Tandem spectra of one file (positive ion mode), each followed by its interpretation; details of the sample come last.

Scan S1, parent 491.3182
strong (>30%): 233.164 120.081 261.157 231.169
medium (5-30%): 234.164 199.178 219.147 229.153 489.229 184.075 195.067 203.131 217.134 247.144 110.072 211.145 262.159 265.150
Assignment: Small ions: 120.081 C8H10N+. Often a marker: 120.081 (phenylalanine immonium); isomers are possible. Formula: undetermined. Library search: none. Observed at 297 s.

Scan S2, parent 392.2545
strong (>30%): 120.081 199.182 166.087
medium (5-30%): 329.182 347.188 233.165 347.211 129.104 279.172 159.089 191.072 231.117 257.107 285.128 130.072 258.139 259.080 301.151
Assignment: Likely formula C21H33N3O4 ([M+H]+, ion C21H34N3O4+). Much of the strong signal is not assigned to this ion. Observed at 270 s.

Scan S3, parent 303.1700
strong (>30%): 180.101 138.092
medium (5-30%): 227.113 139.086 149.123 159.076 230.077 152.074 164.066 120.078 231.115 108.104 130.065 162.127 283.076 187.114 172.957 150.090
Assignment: Ion formula probably C17H23N2O3+. This scan alone may not settle the call. Observed at 306 s.

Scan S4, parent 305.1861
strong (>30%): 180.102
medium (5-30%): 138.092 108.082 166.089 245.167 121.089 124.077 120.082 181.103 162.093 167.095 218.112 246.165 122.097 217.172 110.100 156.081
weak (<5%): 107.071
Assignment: Likely formula C17H24N2O3 ([M+H]+, ion C17H25N2O3+). This scan alone may not settle the call. Observed at 283 s.
Peak formulas, by exact mass: m/z 107.071 C4H11O3+; m/z 120.082 C8H10N+; m/z 121.089 C8H11N+•; m/z 122.097 C8H12N+; m/z 138.092 C8H12NO+; m/z 156.081 C11H10N+; m/z 180.102 C10H14NO2+

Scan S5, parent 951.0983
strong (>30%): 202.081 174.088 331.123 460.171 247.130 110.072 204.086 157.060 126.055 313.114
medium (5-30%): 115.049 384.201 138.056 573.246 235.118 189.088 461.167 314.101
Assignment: Small ions: 138.056 C7H8NO2+, 115.049 C4H7N2O2+. Formula: undetermined. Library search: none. Observed at 292 s.

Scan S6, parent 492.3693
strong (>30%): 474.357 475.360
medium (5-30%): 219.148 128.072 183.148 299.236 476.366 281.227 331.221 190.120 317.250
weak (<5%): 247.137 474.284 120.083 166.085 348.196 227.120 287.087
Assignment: Likely formula C29H49NO5 ([M+H]+, ion C29H50NO5+). Likely class: Steroids and steroid derivatives. This scan alone may not settle the call. Observed at 311 s.
Peak formulas, by exact mass: m/z 299.236 C21H31O+; m/z 317.250 C21H33O2+; m/z 474.357 C29H48NO4+ (H2O lost)

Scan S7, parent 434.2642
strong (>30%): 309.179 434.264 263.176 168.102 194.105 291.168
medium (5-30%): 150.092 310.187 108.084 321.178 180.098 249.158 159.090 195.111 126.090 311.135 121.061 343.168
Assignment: Ion formula probably C23H36N3O5+. Observed at 309 s.

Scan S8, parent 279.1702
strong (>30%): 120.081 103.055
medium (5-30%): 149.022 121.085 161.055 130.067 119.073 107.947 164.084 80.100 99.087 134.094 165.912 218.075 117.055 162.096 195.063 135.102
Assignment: Likely formula C15H22N2O3 ([M+H]+, ion C15H23N2O3+). Likely class: Carboxylic acids and derivatives. Observed at 269 s.
Peak formulas, by exact mass: m/z 103.055 C8H7+; m/z 117.055 C5H9O3+; m/z 120.081 C8H10N+; m/z 135.102 C6H15O3+

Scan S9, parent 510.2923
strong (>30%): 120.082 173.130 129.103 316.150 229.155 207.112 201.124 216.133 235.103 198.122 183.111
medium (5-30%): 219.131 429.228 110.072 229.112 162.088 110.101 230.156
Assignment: Small ions: 129.103 C6H13N2O+, 120.082 C8H10N+. Often a marker: 120.082 (phenylalanine immonium); isomers are possible. Formula: undetermined. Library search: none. Observed at 286 s.

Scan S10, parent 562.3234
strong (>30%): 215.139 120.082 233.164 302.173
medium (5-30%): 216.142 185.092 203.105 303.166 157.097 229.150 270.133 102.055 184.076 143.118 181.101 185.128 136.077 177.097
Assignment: Small ions: 102.055 C4H8NO2+. Formula: undetermined. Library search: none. Observed at 246 s.

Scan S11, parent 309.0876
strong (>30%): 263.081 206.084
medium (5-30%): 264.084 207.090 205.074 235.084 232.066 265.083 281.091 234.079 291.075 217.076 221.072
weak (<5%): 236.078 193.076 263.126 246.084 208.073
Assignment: [M+H]+ of C17H12N2O4, probably Flazin, O=C(O)c1cc2c([nH]c3ccccc32)c(-c2ccc(CO)o2)n1. Likely class: Harmala alkaloids. Observed at 315 s.
Candidates for C17H12N2O4 [M+H]+, with the chance of each: Flazin, O=C(O)c1cc2c([nH]c3ccccc32)c(-c2ccc(CO)o2)n1: 78%; something else: 22%
Peak formulas, by exact mass: m/z 193.076 C13H9N2+; m/z 206.084 C14H10N2+•; m/z 217.076 C15H9N2+ (C2H4O4 lost); m/z 221.072 C14H9N2O+ (C3H4O3 lost); m/z 263.081 C16H11N2O2+ (CH2O2 lost); m/z 281.091 C16H13N2O3+ (CO lost); m/z 291.075 C17H11N2O3+ (H2O lost)

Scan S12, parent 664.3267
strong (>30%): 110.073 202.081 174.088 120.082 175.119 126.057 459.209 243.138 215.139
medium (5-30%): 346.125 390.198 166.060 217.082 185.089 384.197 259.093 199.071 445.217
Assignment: Small ions: 120.082 C8H10N+. Often a marker: 120.082 (phenylalanine immonium); isomers are possible. Formula: undetermined. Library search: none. Observed at 270 s.

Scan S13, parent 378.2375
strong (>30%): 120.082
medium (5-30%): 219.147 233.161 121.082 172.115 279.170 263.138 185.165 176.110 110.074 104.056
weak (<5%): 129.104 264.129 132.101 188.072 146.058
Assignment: Likely formula C20H31N3O4 ([M+H]+, ion C20H32N3O4+). Observed at 250 s.
Candidates for C20H31N3O4 [M+H]+, with the chance of each: Phe-Val-Ile, CCC(C)C(NC(=O)C(NC(=O)C(N)Cc1ccccc1)C(C)C)C(=O)O: 20%; Phe-Ile-Val, CCC(C)C(NC(=O)C(N)Cc1ccccc1)C(=O)NC(C(=O)O)C(C)C: 8%; Phe-Val-Leu, CC(C)CC(NC(=O)C(NC(=O)C(N)Cc1ccccc1)C(C)C)C(=O)O: 7%; Val-Phe-Ile, CCC(C)C(NC(=O)C(Cc1ccccc1)NC(=O)C(N)C(C)C)C(=O)O: 6%; Phe-Leu-Val, CC(C)CC(NC(=O)C(N)Cc1ccccc1)C(=O)NC(C(=O)O)C(C)C: 5%; something else: 54%
Peak formulas, by exact mass: m/z 120.082 C8H10N+; m/z 132.101 C6H14NO2+; m/z 185.165 C10H21N2O+; m/z 263.138 C14H19N2O3+; m/z 279.170 C15H23N2O3+ (C5H9NO lost)

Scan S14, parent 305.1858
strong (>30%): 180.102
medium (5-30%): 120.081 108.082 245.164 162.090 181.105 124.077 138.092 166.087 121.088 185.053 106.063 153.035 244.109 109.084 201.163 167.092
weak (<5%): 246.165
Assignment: Ion formula probably C17H25N2O3+. Observed at 276 s.
Peak formulas, by exact mass: m/z 120.081 C8H10N+; m/z 138.092 C8H12NO+; m/z 166.087 C9H12NO2+; m/z 180.102 C10H14NO2+; m/z 201.163 C15H21+

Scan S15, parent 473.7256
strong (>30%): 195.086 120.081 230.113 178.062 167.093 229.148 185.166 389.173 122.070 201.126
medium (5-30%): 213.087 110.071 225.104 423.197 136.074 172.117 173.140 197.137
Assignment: Small ions: 120.081 C8H10N+, 110.071 C5H8N3+. Often a marker: 120.081 (phenylalanine immonium), 110.071 (histidine immonium); isomers are possible. Formula: undetermined. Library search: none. Observed at 269 s.

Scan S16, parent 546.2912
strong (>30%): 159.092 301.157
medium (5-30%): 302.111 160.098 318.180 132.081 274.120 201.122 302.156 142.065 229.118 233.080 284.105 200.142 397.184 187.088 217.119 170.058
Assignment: Ion formula probably C27H40N5O7+. Observed at 292 s.
Candidates for C27H39N5O7 [M+H]+, with the chance of each: CCC(C)C(NC(=O)CCC(=O)O)C(=O)NC(C(=O)NC(Cc1c[nH]c2ccccc12)C(=O)NO)C(C)CC: 14%; something else: 86%
Peak formulas, by exact mass: m/z 132.081 C9H10N+; m/z 142.065 C10H8N+; m/z 159.092 C10H11N2+; m/z 187.088 C11H11N2O+; m/z 217.119 C9H17N2O4+; m/z 229.118 C10H17N2O4+; m/z 233.080 C13H13O4+; m/z 274.120 C14H16N3O3+; m/z 301.157 C17H21N2O3+; m/z 302.111 C10H16N5O6+; m/z 318.180 C17H24N3O3+

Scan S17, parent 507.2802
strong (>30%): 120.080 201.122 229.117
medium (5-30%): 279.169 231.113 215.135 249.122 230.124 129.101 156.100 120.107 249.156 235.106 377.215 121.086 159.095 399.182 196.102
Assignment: Ion formula probably C25H39N4O7+. Observed at 268 s.
Peak formulas, by exact mass: m/z 120.080 C8H10N+; m/z 229.117 C10H17N2O4+; m/z 231.113 C13H15N2O2+; m/z 249.156 C9H21N4O4+; m/z 279.169 C15H23N2O3+; m/z 399.182 C23H27O6+

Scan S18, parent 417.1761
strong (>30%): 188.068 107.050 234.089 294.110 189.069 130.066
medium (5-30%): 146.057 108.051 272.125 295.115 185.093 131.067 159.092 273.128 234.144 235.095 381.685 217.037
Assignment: Small ions: 159.092 C10H11N2+, 130.066 C9H8N+, 107.050 C7H7O+. Often a marker: 159.092 (tryptophan immonium), 130.066 (indole methylene); isomers are possible. Formula: undetermined. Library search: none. Observed at 300 s.

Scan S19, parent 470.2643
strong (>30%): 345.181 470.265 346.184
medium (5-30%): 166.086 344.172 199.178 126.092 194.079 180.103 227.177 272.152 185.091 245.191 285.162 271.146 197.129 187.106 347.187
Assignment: Ion formula probably C26H36N3O5+. Possibly formed in the source. Observed at 307 s.
Peak formulas, by exact mass: m/z 126.092 C7H12NO+; m/z 166.086 C9H12NO2+; m/z 180.103 C10H14NO2+; m/z 197.129 C10H17N2O2+; m/z 245.191 C17H25O+; m/z 271.146 C16H19N2O2+; m/z 285.162 C17H21N2O2+; m/z 344.172 C19H24N2O4+•; m/z 345.181 C19H25N2O4+; m/z 470.265 C26H36N3O5+ precursor

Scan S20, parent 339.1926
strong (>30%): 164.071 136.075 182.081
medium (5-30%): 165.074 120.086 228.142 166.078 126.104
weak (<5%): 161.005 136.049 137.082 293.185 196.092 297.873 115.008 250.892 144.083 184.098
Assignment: Tentative formulas, best first: C17H27N2O5+ (score 0.33, explains 59%). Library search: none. Observed at 285 s.

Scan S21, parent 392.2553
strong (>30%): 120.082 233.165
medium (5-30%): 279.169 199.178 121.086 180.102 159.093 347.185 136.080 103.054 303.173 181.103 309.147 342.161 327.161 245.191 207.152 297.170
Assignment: Tentatively Phe-Leu-Leu, CC(C)CC(NC(=O)C(CC(C)C)NC(=O)C(N)Cc1ccccc1)C(=O)O or a related isomer (C21H33N3O4, [M+H]+). Observed at 280 s.
Candidates for C21H33N3O4 [M+H]+, with the chance of each: Phe-Leu-Ile, CCC(C)C(NC(=O)C(CC(C)C)NC(=O)C(N)Cc1ccccc1)C(=O)O: 9%; Leu-Phe-Leu, CC(C)CC(N)C(=O)NC(Cc1ccccc1)C(=O)NC(CC(C)C)C(=O)O: 7%; Phe-Leu-Leu, CC(C)CC(NC(=O)C(CC(C)C)NC(=O)C(N)Cc1ccccc1)C(=O)O: 5%; Phe-Ile-Ile, CCC(C)C(NC(=O)C(NC(=O)C(N)Cc1ccccc1)C(C)CC)C(=O)O: 5%; something else: 74%
Peak formulas, by exact mass: m/z 103.054 C8H7+; m/z 120.082 C8H10N+; m/z 180.102 C10H14NO2+; m/z 233.165 C14H21N2O+; m/z 245.191 C17H25O+

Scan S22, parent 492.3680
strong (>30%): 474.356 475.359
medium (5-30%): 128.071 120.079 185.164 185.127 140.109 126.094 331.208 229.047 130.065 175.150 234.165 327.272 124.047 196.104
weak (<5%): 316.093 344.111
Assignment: Ion formula probably C29H50NO5+. Observed at 303 s.
Peak formulas, by exact mass: m/z 128.071 C6H10NO2+; m/z 130.065 C9H8N+; m/z 474.356 C29H48NO4+ (H2O lost)

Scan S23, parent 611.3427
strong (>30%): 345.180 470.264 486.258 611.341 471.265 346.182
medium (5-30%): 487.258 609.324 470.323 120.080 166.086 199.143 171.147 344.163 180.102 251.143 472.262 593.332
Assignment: Ion formula probably C33H47N4O7+. Observed at 291 s.
Peak formulas, by exact mass: m/z 120.080 C8H10N+; m/z 166.086 C9H12NO2+; m/z 180.102 C10H14NO2+; m/z 199.143 C10H19N2O2+; m/z 251.143 C18H19O+; m/z 345.180 C19H25N2O4+; m/z 470.264 C26H36N3O5+; m/z 486.258 C26H36N3O6+; m/z 593.332 C33H45N4O6+ (H2O lost); m/z 611.341 C33H47N4O7+ precursor

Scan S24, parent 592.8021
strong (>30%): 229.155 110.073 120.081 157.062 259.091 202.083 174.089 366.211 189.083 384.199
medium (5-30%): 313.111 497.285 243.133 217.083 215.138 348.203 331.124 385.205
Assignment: Small ions: 120.081 C8H10N+. Often a marker: 120.081 (phenylalanine immonium); isomers are possible. Formula: undetermined. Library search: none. Observed at 278 s.

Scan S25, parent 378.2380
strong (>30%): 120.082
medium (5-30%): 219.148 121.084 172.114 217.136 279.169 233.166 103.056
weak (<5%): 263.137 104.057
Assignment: Likely formula C20H31N3O4 ([M+H]+, ion C20H32N3O4+). Observed at 249 s.
Candidates for C20H31N3O4 [M+H]+, with the chance of each: Phe-Val-Ile, CCC(C)C(NC(=O)C(NC(=O)C(N)Cc1ccccc1)C(C)C)C(=O)O: 5%; Phe-Leu-Val, CC(C)CC(NC(=O)C(N)Cc1ccccc1)C(=O)NC(C(=O)O)C(C)C: 5%; Phe-Ile-Val, CCC(C)C(NC(=O)C(N)Cc1ccccc1)C(=O)NC(C(=O)O)C(C)C: 4%; something else: 86%
Peak formulas, by exact mass: m/z 120.082 C8H10N+; m/z 219.148 C13H19N2O+; m/z 233.166 C14H21N2O+; m/z 279.169 C15H23N2O3+ (C5H9NO lost)

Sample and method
Organism: Homo sapiens
Mass spectrometer: maXis
Study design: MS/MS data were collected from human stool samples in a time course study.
Material: stool
Method: maXis instrument, MS/MS
Data set: Human Stool Study from Human Stool
Repository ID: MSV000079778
